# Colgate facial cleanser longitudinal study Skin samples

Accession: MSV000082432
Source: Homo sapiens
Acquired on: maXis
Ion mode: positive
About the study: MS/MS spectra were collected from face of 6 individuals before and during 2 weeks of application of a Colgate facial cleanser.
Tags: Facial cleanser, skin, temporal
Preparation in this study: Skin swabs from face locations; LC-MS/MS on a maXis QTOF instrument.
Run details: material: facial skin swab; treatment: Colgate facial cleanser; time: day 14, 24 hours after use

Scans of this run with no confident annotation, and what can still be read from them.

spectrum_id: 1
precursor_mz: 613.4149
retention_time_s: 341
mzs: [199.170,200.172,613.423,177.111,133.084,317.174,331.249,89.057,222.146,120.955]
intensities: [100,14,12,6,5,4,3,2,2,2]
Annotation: [M+H]+ of C30H60O12; best candidate, uncertain: CCCCCCCCCC(=O)OCCOCCOCCOCCOCCOCCOCCOCCOCCOCCO. Likely class: Fatty Acyls.
Annotated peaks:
133.084: C6H13O3+
177.111: C8H17O4+
199.170: C12H23O2+
317.174: C19H25O4+
Chance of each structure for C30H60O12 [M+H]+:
CCCCCCCCCC(=O)OCCOCCOCCOCCOCCOCCOCCOCCOCCOCCO: 0.68
not listed: 0.32

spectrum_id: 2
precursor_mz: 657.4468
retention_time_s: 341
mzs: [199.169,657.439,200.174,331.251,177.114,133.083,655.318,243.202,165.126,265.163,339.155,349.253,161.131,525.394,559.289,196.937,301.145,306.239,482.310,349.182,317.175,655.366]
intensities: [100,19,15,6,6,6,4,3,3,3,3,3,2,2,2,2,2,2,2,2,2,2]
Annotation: Best ion formula, uncertain: C32H65O13+. A better scan would help confirm this.
Annotated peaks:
199.169: C12H23O2+
657.439: precursor
Chance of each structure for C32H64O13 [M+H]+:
CCCCCCCCCC(=O)OCCOCCOCCOCCOCCOCCOCCOCCOCCOCCOCCO: 0.13
not listed: 0.87

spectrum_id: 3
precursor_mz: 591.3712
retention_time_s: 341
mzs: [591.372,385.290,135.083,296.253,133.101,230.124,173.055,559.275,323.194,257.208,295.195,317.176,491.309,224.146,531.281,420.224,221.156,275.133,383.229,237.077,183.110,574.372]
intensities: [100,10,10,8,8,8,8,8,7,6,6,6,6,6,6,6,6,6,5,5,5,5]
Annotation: Best ion formula, uncertain: C28H56NaO11+. This ion alone may not settle the call.

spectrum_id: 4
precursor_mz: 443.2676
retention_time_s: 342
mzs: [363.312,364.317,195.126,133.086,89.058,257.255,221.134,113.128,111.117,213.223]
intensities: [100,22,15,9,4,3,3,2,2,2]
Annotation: Likely formula C20H42O8S ([M+H]+, ion C20H43O8S+). A better scan would help confirm this.
Annotated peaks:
133.086: C6H13O3+
363.312: C20H43O5+
Chance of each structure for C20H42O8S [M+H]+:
CCCCCCCCCCCCOCCOCCOCCOCCOS(=O)(=O)O: 0.36
not listed: 0.64

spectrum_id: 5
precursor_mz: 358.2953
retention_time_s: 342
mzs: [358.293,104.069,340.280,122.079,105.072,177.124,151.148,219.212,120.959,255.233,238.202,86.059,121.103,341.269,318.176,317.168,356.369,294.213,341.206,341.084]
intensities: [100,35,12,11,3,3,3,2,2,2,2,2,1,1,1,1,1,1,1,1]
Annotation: The ion is C20H40NO4+. A better scan would help confirm this.
Annotated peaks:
86.059: C4H8NO+
104.069: C4H10NO2+
151.148: C11H19+
255.233: C16H31O2+
341.269: C20H37O4+
358.293: precursor

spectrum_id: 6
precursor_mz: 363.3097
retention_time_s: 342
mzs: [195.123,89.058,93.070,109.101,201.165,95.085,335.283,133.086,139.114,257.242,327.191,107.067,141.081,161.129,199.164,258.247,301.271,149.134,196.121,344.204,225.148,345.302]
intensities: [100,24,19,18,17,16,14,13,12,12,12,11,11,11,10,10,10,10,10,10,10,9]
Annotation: Small ions: 95.085 C7H11+, 93.070 C7H9+. Ranked ion formulas (unconfirmed): C20H43O5+ (score 0.38, explains 38%). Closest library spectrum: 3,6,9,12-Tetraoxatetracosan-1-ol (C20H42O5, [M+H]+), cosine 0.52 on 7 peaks; too weak to name it.

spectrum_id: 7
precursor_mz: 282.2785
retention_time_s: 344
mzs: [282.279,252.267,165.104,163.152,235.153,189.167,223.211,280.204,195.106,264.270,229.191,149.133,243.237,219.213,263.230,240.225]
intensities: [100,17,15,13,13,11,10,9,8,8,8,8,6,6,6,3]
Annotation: Best ion formula, uncertain: C18H36NO+.

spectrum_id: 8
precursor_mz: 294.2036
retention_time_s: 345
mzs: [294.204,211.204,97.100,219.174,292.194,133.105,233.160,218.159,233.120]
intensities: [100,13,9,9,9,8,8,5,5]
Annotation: Best ion formula, uncertain: C17H28NO3+. A better scan would help confirm this.

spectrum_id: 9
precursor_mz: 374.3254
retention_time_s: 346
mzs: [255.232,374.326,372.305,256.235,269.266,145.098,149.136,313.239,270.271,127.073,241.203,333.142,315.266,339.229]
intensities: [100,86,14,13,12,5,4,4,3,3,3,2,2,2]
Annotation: Best ion formula, uncertain: C21H44NO4+. A better scan would help confirm this.
Annotated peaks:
255.232: C16H31O2+
374.326: precursor

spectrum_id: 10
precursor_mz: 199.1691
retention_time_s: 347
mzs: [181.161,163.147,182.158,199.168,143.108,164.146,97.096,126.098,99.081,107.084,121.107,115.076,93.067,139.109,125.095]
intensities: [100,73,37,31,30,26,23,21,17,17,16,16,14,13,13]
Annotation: The ion is C12H23O2+. A better scan would help confirm this.

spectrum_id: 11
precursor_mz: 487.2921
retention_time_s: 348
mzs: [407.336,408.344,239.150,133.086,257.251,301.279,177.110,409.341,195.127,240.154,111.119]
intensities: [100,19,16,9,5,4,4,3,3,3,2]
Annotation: Best ion formula, uncertain: C22H47O9S+. This ion alone may not settle the call.
Annotated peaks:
133.086: C6H13O3+
239.150: C10H23O6+
407.336: C22H47O6+

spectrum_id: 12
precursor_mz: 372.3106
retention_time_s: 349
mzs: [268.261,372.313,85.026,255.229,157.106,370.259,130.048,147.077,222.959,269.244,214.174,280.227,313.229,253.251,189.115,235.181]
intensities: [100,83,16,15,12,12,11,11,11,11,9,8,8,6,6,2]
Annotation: Best ion formula, uncertain: C21H42NO4+.
Annotated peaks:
253.251: C17H33O+
268.261: C17H34NO+
372.313: precursor

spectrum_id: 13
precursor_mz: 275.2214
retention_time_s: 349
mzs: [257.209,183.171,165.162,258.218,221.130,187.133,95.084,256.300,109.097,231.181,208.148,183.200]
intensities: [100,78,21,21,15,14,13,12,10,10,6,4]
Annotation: Lipid MG 12:0 (C15H30O4, [M+H]+); chains and positions are not fixed. A better scan would help confirm this.
Annotated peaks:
95.084: C7H11+
187.133: C10H19O3+
257.209: C15H29O3+

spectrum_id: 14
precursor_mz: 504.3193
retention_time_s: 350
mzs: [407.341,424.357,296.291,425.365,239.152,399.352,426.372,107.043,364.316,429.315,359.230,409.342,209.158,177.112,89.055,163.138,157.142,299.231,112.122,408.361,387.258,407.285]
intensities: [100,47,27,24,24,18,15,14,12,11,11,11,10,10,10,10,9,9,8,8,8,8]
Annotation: Best ion formula, uncertain: C22H50NO9S+. A better scan would help confirm this.

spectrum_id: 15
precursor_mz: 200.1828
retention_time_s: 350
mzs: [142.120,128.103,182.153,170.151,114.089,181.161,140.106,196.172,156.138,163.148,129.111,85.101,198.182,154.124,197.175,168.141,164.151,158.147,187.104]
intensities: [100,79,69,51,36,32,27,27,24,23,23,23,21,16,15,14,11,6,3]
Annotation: Unknown.
